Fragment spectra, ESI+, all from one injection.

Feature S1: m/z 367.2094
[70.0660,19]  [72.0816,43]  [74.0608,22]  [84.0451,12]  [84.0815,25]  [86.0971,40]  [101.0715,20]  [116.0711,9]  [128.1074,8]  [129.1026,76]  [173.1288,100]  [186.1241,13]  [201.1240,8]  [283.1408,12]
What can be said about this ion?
Small ions: 116.0711 C5H10NO2+, 101.0715 C4H9N2O+, 86.0971 C5H12N+, 84.0815 C5H10N+, 84.0451 C4H6NO+, 74.0608 C3H8NO+, 72.0816 C4H10N+, 70.0660 C4H8N+. Ranked ion formulas (unconfirmed): C16H27N6O4+, score 0.12. Retention 7.4 min.

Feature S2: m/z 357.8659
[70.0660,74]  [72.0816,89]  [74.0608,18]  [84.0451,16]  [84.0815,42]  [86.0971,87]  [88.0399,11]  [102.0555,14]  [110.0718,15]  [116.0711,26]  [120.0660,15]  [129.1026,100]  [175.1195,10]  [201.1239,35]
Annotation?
Small ions: 120.0660 C4H10NO3+, 116.0711 C5H10NO2+, 110.0718 C5H8N3+, 102.0555 C4H8NO2+, 88.0399 C3H6NO2+, 86.0971 C5H12N+, 84.0815 C5H10N+, 84.0451 C4H6NO+, 74.0608 C3H8NO+, 72.0816 C4H10N+, 70.0660 C4H8N+. Retention 7.3 min.

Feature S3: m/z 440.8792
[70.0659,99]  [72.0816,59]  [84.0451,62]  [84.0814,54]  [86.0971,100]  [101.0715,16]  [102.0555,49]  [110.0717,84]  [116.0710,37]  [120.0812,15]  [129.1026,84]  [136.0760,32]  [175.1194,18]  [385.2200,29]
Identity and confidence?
Small ions: 120.0812 C8H10N+, 116.0710 C5H10NO2+, 110.0717 C5H8N3+, 102.0555 C4H8NO2+, 101.0715 C4H9N2O+, 86.0971 C5H12N+, 84.0814 C5H10N+, 84.0451 C4H6NO+, 72.0816 C4H10N+, 70.0659 C4H8N+. Retention 7.3 min.

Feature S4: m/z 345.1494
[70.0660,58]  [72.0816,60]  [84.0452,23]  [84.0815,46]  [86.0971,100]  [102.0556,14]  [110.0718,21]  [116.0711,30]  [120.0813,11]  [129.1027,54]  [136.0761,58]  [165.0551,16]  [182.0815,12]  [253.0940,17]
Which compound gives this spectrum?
Small ions: 120.0813 C8H10N+, 116.0711 C5H10NO2+, 110.0718 C5H8N3+, 102.0556 C4H8NO2+, 86.0971 C5H12N+, 84.0815 C5H10N+, 84.0452 C4H6NO+, 72.0816 C4H10N+, 70.0660 C4H8N+. Retention 7.3 min.

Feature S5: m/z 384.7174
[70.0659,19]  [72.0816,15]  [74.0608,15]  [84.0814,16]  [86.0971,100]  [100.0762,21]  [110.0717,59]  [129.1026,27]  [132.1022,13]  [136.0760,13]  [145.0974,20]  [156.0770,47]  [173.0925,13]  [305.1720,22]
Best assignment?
Small ions: 173.0925 C7H13N2O3+, 156.0770 C6H10N3O2+, 145.0974 C6H13N2O2+, 110.0717 C5H8N3+, 100.0762 C5H10NO+, 86.0971 C5H12N+, 84.0814 C5H10N+, 74.0608 C3H8NO+, 72.0816 C4H10N+, 70.0659 C4H8N+. Retention 7.4 min.

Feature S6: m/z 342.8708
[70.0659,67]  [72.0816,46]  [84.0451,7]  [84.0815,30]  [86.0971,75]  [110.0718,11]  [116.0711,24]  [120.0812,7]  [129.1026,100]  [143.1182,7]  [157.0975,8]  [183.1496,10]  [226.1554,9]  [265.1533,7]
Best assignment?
Small ions: 120.0812 C8H10N+, 116.0711 C5H10NO2+, 110.0718 C5H8N3+, 86.0971 C5H12N+, 84.0815 C5H10N+, 84.0451 C4H6NO+, 72.0816 C4H10N+, 70.0659 C4H8N+. Retention 7.3 min.

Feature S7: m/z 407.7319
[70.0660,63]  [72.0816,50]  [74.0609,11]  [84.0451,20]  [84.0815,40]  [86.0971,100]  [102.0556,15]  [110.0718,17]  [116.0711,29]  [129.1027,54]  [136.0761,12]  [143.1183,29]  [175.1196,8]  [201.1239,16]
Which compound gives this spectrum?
Small ions: 116.0711 C5H10NO2+, 102.0556 C4H8NO2+, 86.0971 C5H12N+, 84.0815 C5H10N+, 84.0451 C4H6NO+, 74.0609 C3H8NO+, 72.0816 C4H10N+, 70.0660 C4H8N+. Retention 7.3 min.

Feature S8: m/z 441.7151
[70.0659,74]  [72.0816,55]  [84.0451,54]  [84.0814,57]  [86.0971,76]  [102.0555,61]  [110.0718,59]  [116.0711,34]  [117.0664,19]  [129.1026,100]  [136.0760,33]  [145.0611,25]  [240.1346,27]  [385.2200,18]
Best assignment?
Small ions: 145.0611 C5H9N2O3+, 117.0664 C4H9N2O2+, 116.0711 C5H10NO2+, 110.0718 C5H8N3+, 102.0555 C4H8NO2+, 86.0971 C5H12N+, 84.0814 C5H10N+, 84.0451 C4H6NO+, 72.0816 C4H10N+, 70.0659 C4H8N+. Retention 7.3 min.

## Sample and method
Organism: Mus musculus
MS platform: Q-Exactive
Study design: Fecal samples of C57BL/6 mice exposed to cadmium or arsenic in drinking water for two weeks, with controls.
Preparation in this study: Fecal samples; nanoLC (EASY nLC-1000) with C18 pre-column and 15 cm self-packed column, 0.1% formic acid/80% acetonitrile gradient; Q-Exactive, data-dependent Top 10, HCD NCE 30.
Medium: drinking water
Method: nanoLC Q-Exactive positive DDA
Time: 2 weeks exposure
Material: feces
Strain: C57BL/6
Project: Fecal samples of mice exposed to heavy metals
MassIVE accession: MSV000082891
